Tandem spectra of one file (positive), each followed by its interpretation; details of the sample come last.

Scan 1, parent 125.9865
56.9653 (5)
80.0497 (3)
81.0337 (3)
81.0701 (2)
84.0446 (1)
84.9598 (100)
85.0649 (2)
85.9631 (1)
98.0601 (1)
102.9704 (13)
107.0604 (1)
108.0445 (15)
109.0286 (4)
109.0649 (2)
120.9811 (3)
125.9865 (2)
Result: Likely calcium adduct ion: CaC3H4NO2+. Retention time: 0.8 min.

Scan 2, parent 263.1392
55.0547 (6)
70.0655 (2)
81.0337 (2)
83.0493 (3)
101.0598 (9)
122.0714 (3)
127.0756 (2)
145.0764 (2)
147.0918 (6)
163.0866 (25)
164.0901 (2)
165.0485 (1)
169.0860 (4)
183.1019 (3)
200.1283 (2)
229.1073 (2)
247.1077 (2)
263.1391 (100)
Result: Best ion formula, uncertain: C14H19N2O3+. This scan alone may not settle the call. Retention time: 0.8 min.
Peak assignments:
- 263.1391 precursor
- 247.1077 C13H15N2O3+
- 183.1019 C10H15O3+
- 169.0860 C9H13O3+
- 163.0866 C9H11N2O+
- 147.0918 C9H11N2+
- 145.0764 C9H9N2+
- 127.0756 C7H11O2+
- 101.0598 C5H9O2+
- 83.0493 C5H7O+
- 81.0337 C5H5O+
- 70.0655 C4H8N+
- 55.0547 C4H7+

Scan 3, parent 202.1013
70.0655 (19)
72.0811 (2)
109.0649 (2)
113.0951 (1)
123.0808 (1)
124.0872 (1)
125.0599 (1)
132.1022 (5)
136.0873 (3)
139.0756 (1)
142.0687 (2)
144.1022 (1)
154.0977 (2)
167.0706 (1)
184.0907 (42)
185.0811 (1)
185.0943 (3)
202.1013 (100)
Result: Mass differences fit H2O to 184.0907. Formula candidates: C8H16N3OS+ (70% of fragment height). The first would be C8H15N3OS as [M+H]+. Under C8H16N3OS+: assigned ions: 184.0907 C8H14N3S+, 154.0977 C7H12N3O+, 136.0873 C7H10N3+, 109.0649 C7H9O+, 72.0811 C4H10N+, 70.0655 C4H8N+. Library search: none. Retention time: 0.8 min.

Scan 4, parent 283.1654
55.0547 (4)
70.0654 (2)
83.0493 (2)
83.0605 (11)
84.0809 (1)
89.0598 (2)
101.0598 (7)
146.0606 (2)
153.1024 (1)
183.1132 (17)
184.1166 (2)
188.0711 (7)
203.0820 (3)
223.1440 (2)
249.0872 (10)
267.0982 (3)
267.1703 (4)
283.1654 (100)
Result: Likely formula C14H22N2O4 ([M+H]+, ion C14H23N2O4+). This scan alone may not settle the call. Retention time: 0.8 min.
Peak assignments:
- 283.1654 precursor
- 223.1440 C12H19N2O2+
- 203.0820 C11H11N2O2+
- 188.0711 C11H10NO2+
- 183.1132 C9H15N2O2+
- 153.1024 C8H13N2O+
- 146.0606 C9H8NO+
- 101.0598 C5H9O2+
- 84.0809 C5H10N+
- 83.0605 C4H7N2+
- 83.0493 C5H7O+
- 70.0654 C4H8N+
- 55.0547 C4H7+

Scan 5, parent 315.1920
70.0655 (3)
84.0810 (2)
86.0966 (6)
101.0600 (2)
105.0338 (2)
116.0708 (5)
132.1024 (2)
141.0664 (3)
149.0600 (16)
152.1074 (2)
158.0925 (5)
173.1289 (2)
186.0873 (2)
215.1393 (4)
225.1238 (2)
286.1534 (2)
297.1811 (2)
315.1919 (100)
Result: Best ion formula, uncertain: C15H27N2O5+. This scan alone may not settle the call. Retention time: 0.9 min.
Peak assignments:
- 315.1919 precursor
- 297.1811 C15H25N2O4+
- 286.1534 C13H22N2O5+•
- 225.1238 C11H17N2O3+
- 215.1393 C10H19N2O3+
- 173.1289 C8H17N2O2+
- 152.1074 C9H14NO+
- 149.0600 C9H9O2+
- 141.0664 C6H9N2O2+
- 132.1024 C6H14NO2+
- 116.0708 C5H10NO2+
- 105.0338 C7H5O+
- 101.0600 C5H9O2+
- 86.0966 C5H12N+
- 84.0810 C5H10N+
- 70.0655 C4H8N+

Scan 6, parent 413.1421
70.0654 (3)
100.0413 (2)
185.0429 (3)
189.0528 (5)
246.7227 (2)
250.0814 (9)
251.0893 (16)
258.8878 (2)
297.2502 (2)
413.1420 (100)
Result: Mass differences fit C6H10O5 to 251.0893. By mass alone: 70.0654 C4H8N+. No confident formula. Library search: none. Retention time: 0.9 min.

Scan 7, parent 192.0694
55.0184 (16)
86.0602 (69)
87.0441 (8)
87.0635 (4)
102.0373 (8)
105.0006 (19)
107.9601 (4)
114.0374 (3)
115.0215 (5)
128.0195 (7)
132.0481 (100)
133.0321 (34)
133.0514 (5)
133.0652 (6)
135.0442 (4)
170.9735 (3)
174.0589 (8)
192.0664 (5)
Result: [M+H]+ of C7H13NO3S, probably 3-(2-acetamidoethylsulfanyl)propanoic acid, CC(=O)NCCSCCC(=O)O. Retention time: 0.9 min.
Peak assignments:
- 174.0589 C7H12NO2S+
- 133.0321 C5H9O2S+
- 132.0481 C5H10NOS+
- 115.0215 C5H7OS+
- 105.0006 C3H5O2S+
- 102.0373 C4H8NS+
- 87.0441 C4H7O2+
- 86.0602 C4H8NO+
- 55.0184 C3H3O+
Ranked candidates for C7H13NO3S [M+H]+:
- 3-(2-acetamidoethylsulfanyl)propanoic acid, CC(=O)NCCSCCC(=O)O: 72%
- something else: 28%

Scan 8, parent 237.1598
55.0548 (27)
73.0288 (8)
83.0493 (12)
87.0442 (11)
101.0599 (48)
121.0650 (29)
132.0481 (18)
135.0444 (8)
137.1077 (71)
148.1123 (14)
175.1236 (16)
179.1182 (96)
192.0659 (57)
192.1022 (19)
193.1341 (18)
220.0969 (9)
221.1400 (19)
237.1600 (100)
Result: Best ion formula, uncertain: C13H21N2O2+. This scan alone may not settle the call. Retention time: 0.9 min.
Peak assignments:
- 237.1600 precursor
- 193.1341 C11H17N2O+
- 192.1022 C11H14NO2+
- 179.1182 C10H15N2O+
- 175.1236 C11H15N2+
- 148.1123 C10H14N+
- 137.1077 C8H13N2+
- 135.0444 C8H7O2+
- 121.0650 C8H9O+
- 101.0599 C5H9O2+
- 87.0442 C4H7O2+
- 83.0493 C5H7O+
- 73.0288 C3H5O2+
- 55.0548 C4H7+

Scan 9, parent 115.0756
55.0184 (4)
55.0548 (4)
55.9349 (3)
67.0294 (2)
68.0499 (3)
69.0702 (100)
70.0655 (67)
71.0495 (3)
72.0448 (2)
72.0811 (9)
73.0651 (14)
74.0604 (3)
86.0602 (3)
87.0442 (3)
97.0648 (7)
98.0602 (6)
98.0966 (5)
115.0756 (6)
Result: Mass differences fit C2H2O to 73.0651, CH2O2 to 69.0702. By mass alone: 97.0648 C6H9O+, 73.0651 C4H9O+, 70.0655 C4H8N+, 69.0702 C5H9+. No confident formula. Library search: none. Retention time: 0.9 min.

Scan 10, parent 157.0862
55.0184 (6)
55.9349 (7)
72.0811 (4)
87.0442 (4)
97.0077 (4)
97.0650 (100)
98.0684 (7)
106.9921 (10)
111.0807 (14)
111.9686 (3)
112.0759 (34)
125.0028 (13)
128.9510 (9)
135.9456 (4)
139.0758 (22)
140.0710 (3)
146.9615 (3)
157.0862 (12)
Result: Likely formula C8H12O3 ([M+H]+, ion C8H13O3+). This scan alone may not settle the call. Retention time: 0.9 min.
Peak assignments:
- 157.0862 precursor
- 139.0758 C8H11O2+
- 111.0807 C7H11O+
- 97.0650 C6H9O+
- 55.0184 C3H3O+

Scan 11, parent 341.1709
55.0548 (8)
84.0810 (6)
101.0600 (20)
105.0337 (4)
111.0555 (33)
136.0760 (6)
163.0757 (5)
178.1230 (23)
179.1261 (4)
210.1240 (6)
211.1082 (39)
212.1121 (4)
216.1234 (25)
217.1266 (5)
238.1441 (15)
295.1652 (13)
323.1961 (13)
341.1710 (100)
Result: [M+H]+ of C16H24N2O6; best candidate, uncertain: Miridesap, O=C(O)C1CCCN1C(=O)CCCCC(=O)N1CCCC1C(=O)O. Retention time: 0.9 min.
Peak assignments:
- 341.1710 precursor
- 295.1652 C15H23N2O4+
- 238.1441 C13H20NO3+
- 216.1234 C10H18NO4+
- 211.1082 C10H15N2O3+
- 178.1230 C11H16NO+
- 163.0757 C10H11O2+
- 136.0760 C8H10NO+
- 111.0555 C5H7N2O+
- 105.0337 C7H5O+
- 101.0600 C5H9O2+
- 84.0810 C5H10N+
- 55.0548 C4H7+
Ranked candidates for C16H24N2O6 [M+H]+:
- Miridesap, O=C(O)C1CCCN1C(=O)CCCCC(=O)N1CCCC1C(=O)O: 61%
- something else: 39%

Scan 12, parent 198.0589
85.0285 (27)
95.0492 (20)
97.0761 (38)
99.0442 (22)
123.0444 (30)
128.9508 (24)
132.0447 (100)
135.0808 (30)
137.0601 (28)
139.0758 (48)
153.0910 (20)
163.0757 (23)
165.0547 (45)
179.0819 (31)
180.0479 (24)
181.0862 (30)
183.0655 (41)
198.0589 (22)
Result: Mass differences fit H2O to 180.0479. By mass alone: 139.0758 C8H11O2+, 135.0808 C9H11O+, 123.0444 C7H7O2+, 99.0442 C5H7O2+, 95.0492 C6H7O+, 85.0285 C4H5O2+. No confident formula. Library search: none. Retention time: 0.9 min.

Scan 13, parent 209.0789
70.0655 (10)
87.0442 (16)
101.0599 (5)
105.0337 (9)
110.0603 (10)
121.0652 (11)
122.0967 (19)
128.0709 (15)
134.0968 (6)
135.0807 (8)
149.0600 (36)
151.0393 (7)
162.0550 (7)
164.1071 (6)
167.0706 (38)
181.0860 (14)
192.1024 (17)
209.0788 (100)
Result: By mass alone: 128.0709 C6H10NO2+, 101.0599 C5H9O2+, 87.0442 C4H7O2+, 70.0655 C4H8N+. No confident formula. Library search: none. Retention time: 0.9 min.

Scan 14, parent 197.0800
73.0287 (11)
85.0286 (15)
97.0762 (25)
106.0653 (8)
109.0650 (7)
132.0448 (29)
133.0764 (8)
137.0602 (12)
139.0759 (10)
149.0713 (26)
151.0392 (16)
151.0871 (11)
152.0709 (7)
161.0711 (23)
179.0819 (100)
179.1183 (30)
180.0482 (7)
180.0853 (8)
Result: Best ion formula, uncertain: C10H13O4+. This scan alone may not settle the call. Much of the strong signal is not assigned to this ion. Retention time: 0.9 min.

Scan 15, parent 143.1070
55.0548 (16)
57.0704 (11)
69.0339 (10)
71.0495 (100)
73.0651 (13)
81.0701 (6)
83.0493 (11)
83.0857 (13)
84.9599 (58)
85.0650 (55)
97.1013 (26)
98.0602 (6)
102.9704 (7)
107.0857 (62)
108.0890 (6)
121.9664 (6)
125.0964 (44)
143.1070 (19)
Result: Likely formula C8H14O2 ([M+H]+, ion C8H15O2+). Retention time: 0.9 min.
Peak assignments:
- 143.1070 precursor
- 125.0964 C8H13O+
- 107.0857 C8H11+
- 97.1013 C7H13+
- 85.0650 C5H9O+
- 83.0857 C6H11+
- 83.0493 C5H7O+
- 81.0701 C6H9+
- 73.0651 C4H9O+
- 71.0495 C4H7O+
- 69.0339 C4H5O+
- 57.0704 C4H9+
- 55.0548 C4H7+

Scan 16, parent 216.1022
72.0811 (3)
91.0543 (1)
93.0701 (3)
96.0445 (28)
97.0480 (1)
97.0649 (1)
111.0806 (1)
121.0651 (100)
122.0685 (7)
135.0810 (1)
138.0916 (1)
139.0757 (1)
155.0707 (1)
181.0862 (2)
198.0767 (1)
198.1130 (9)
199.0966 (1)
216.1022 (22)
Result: Best ion formula, uncertain: C13H14NO2+. Retention time: 0.9 min.
Peak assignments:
- 216.1022 precursor
- 121.0651 C8H9O+
- 96.0445 C5H6NO+

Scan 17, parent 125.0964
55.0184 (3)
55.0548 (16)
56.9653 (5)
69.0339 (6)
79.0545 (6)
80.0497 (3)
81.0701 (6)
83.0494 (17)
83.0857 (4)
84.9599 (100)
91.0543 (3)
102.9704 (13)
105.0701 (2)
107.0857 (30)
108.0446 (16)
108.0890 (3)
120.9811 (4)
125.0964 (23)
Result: Likely formula C8H12O ([M+H]+, ion C8H13O+). Much of the strong signal is not assigned to this ion. Retention time: 0.9 min.

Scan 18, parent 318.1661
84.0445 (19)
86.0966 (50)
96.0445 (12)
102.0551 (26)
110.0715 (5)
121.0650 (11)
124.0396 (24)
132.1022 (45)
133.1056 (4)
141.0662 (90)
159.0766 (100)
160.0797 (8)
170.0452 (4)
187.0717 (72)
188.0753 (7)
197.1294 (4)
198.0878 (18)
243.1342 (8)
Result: [M+H]+ of C13H23N3O6; a weak lead is Gly-Glu-Leu, CC(C)CC(NC(=O)C(CCC(=O)O)NC(=O)CN)C(=O)O or something close to it. Likely class: Carboxylic acids and derivatives. Retention time: 1.0 min.
Peak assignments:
- 243.1342 C11H19N2O4+
- 198.0878 C8H12N3O3+
- 197.1294 C10H17N2O2+
- 187.0717 C7H11N2O4+
- 170.0452 C7H8NO4+
- 159.0766 C6H11N2O3+
- 141.0662 C6H9N2O2+
- 132.1022 C6H14NO2+
- 124.0396 C6H6NO2+
- 121.0650 C8H9O+
- 110.0715 C5H8N3+
- 102.0551 C4H8NO2+
- 96.0445 C5H6NO+
- 86.0966 C5H12N+
- 84.0445 C4H6NO+
Ranked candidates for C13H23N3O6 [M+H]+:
- Gly-Glu-Leu, CC(C)CC(NC(=O)C(CCC(=O)O)NC(=O)CN)C(=O)O: 33%
- Gly-Glu-Ile, CCC(C)C(NC(=O)C(CCC(=O)O)NC(=O)CN)C(=O)O: 9%
- something else: 58%

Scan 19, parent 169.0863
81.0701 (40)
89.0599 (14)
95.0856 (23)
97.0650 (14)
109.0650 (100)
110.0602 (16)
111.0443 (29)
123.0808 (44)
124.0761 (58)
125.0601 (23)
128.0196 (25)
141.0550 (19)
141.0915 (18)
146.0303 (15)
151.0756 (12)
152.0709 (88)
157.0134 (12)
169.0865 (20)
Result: Likely formula C9H12O3 ([M+H]+, ion C9H13O3+). Retention time: 1.0 min.
Peak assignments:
- 169.0865 precursor
- 151.0756 C9H11O2+
- 141.0915 C8H13O2+
- 141.0550 C7H9O3+
- 125.0601 C7H9O2+
- 123.0808 C8H11O+
- 111.0443 C6H7O2+
- 109.0650 C7H9O+
- 97.0650 C6H9O+
- 95.0856 C7H11+
- 89.0599 C4H9O2+
- 81.0701 C6H9+

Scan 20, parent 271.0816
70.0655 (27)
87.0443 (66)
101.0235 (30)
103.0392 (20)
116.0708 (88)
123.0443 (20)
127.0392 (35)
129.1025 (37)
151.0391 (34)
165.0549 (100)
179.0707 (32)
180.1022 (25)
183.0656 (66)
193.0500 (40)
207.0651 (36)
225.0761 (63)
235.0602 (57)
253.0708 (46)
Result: Mass differences fit H2O to 253.0708, 2 H2O to 235.0602, CH2O2 to 225.0761, CH2O2 + H2O to 207.0651. By mass alone: 127.0392 C6H7O3+, 123.0443 C7H7O2+, 116.0708 C5H10NO2+, 103.0392 C4H7O3+, 101.0235 C4H5O3+, 87.0443 C4H7O2+, 70.0655 C4H8N+. No confident formula. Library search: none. Retention time: 1.0 min.

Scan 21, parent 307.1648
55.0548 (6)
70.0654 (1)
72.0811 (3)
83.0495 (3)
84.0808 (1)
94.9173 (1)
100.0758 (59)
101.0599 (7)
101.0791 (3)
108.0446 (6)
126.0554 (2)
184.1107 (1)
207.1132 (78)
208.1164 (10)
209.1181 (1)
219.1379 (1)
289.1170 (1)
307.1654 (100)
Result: Best ion formula, uncertain: C16H23N2O4+. This scan alone may not settle the call. Retention time: 1.0 min.
Peak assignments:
- 307.1654 precursor
- 207.1132 C11H15N2O2+
- 108.0446 C6H6NO+
- 101.0599 C5H9O2+
- 100.0758 C5H10NO+
- 72.0811 C4H10N+
- 55.0548 C4H7+

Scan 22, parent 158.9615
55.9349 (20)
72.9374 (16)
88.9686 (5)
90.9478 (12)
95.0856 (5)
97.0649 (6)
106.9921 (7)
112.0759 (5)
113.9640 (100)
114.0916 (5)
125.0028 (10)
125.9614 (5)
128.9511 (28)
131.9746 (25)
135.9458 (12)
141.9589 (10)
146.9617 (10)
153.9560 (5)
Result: Reads as inorganic or metal-containing ion. Retention time: 1.0 min.

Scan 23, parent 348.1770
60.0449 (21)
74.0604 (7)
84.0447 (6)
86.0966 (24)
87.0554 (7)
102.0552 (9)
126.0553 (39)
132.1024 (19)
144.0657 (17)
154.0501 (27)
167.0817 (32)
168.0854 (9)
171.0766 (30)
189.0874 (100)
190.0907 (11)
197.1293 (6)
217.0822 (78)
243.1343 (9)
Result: [M+H]+ of C14H25N3O7; a weak lead is Ser-Glu-Ile, CCC(C)C(NC(=O)C(CCC(=O)O)NC(=O)C(N)CO)C(=O)O or something close to it. Retention time: 1.0 min.
Peak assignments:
- 243.1343 C11H19N2O4+
- 217.0822 C8H13N2O5+
- 197.1293 C10H17N2O2+
- 189.0874 C7H13N2O4+
- 171.0766 C7H11N2O3+
- 167.0817 C8H11N2O2+
- 154.0501 C7H8NO3+
- 144.0657 C6H10NO3+
- 132.1024 C6H14NO2+
- 126.0553 C6H8NO2+
- 102.0552 C4H8NO2+
- 87.0554 C3H7N2O+
- 86.0966 C5H12N+
- 84.0447 C4H6NO+
- 74.0604 C3H8NO+
- 60.0449 C2H6NO+
Ranked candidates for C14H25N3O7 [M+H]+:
- Ser-Glu-Leu, CC(C)CC(NC(=O)C(CCC(=O)O)NC(=O)C(N)CO)C(=O)O: 24%
- Ser-Glu-Ile, CCC(C)C(NC(=O)C(CCC(=O)O)NC(=O)C(N)CO)C(=O)O: 7%
- something else: 69%

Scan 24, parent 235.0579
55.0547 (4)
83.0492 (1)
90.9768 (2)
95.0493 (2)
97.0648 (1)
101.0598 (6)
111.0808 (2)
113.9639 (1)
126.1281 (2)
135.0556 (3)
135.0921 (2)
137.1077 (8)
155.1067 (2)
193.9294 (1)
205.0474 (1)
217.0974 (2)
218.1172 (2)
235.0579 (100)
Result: Mass differences fit CH2O to 205.0474. By mass alone: 111.0808 C7H11O+, 101.0598 C5H9O2+, 97.0648 C6H9O+, 95.0493 C6H7O+, 83.0492 C5H7O+, 55.0547 C4H7+. No confident formula. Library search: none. Retention time: 1.0 min.

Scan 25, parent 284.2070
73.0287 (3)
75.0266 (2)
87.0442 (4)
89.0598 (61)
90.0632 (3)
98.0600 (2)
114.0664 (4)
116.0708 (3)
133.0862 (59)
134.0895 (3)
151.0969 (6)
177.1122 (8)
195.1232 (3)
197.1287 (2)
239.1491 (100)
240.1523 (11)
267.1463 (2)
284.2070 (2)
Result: [M+NH4]+ of C12H26O6; best candidate, uncertain: 3,6,9,12,15-Pentaoxaheptadecan-1-ol, CCOCCOCCOCCOCCOCCO. Likely class: Organooxygen compounds. Retention time: 1.0 min.
Peak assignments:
- 284.2070 precursor
- 239.1491 C10H23O6+
- 151.0969 C6H15O4+
- 133.0862 C6H13O3+
- 89.0598 C4H9O2+
Ranked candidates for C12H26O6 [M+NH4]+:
- 3,6,9,12,15-Pentaoxaheptadecan-1-ol, CCOCCOCCOCCOCCOCCO: 54%
- something else: 46%

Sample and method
Organism or sample type: Homo sapiens
MS platform: Q Exactive
Study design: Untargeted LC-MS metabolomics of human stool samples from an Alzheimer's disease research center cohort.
Material: stool
Data set: U19 Stanford ADRC Samples
Keywords: metabolomics, stool samples
